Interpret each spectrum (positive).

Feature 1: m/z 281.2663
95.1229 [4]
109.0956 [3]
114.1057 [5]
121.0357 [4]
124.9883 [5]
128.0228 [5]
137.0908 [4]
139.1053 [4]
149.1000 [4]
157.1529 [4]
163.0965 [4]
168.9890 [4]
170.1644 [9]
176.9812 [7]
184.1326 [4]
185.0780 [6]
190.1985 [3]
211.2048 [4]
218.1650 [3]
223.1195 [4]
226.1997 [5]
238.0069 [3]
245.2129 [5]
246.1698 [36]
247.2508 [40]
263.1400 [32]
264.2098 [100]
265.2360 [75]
Best ion formula, uncertain: C18H34NO+. The selected precursor is its M+1 isotope peak. tR 1.1 min.

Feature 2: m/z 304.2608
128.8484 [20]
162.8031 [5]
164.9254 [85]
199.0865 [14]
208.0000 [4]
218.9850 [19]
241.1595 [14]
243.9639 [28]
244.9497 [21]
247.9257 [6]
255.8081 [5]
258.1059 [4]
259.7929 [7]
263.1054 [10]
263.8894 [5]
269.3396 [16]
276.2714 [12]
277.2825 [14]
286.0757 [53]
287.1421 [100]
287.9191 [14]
Best ion formula, uncertain: C18H35NNaO+. Another ion of the same compound would help confirm this. Much of the strong signal is not assigned to this ion. tR 2.5 min.

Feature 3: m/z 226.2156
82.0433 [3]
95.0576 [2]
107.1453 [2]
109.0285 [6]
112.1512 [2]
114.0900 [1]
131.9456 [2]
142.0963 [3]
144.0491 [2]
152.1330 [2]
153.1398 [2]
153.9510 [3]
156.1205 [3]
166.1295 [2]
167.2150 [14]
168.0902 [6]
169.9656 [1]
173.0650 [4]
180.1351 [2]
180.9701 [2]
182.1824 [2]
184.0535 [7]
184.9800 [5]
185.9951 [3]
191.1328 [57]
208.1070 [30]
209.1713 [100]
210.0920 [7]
Composition C14H28NO+; not identified further. A better scan would help confirm this. Much of the strong signal is not assigned to this ion. tR 0.8 min.

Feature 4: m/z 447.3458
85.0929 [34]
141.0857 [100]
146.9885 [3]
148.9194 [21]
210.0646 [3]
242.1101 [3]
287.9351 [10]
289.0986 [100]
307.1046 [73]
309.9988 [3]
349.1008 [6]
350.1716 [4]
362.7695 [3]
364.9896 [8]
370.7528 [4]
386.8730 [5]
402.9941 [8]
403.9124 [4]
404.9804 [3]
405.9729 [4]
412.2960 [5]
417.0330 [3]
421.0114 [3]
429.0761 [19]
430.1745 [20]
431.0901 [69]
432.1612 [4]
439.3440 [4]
Best ion formula, uncertain: C28H47O4+. A better scan would help confirm this. Much of the strong signal is not assigned to this ion. tR 2.3 min.

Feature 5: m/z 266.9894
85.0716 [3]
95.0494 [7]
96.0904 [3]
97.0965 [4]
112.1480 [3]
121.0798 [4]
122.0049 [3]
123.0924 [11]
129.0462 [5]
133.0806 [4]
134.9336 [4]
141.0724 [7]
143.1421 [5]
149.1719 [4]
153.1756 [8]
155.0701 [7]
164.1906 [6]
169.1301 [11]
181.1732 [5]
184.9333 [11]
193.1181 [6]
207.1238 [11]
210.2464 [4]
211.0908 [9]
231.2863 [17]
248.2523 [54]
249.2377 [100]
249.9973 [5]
Formula: undetermined. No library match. tR 1.6 min.

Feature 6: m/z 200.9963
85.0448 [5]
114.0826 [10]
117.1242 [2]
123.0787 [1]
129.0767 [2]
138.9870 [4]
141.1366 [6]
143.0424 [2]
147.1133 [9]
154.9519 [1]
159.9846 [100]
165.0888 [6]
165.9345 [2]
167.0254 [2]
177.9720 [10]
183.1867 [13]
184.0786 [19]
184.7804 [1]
Likely inorganic or metal-containing ion. A better scan would help confirm this. Confidence 0.78. tR 0.9 min.

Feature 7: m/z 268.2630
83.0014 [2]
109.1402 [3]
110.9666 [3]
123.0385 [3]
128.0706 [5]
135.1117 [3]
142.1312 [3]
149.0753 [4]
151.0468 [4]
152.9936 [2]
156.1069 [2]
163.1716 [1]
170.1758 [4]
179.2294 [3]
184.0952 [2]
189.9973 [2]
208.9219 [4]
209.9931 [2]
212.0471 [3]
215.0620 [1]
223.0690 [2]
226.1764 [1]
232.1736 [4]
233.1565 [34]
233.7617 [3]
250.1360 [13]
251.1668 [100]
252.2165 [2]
Composition C17H34NO+; not identified further. A better scan would help confirm this. Much of the strong signal is not assigned to this ion. tR 0.4 min.

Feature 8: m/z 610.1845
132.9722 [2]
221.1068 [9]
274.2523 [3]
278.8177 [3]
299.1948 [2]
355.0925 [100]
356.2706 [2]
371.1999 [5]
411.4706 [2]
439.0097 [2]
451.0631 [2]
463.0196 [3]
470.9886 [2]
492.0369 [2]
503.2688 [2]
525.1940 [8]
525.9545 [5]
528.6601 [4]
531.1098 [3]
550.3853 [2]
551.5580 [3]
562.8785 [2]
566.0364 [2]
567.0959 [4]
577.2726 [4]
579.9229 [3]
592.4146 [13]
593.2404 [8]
Likely siloxane background ion. A better scan would help confirm this. Confidence 0.89. tR 0.8 min.

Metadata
Organism or sample type: Homo sapiens
Instrument: LTQ Orbitrap Velos
This injection: material: Calu-3 2B4 cells; time: 0 hours; method: lipidomics, positive mode; treatment: MERS-CoV expressing RFP infection
Study: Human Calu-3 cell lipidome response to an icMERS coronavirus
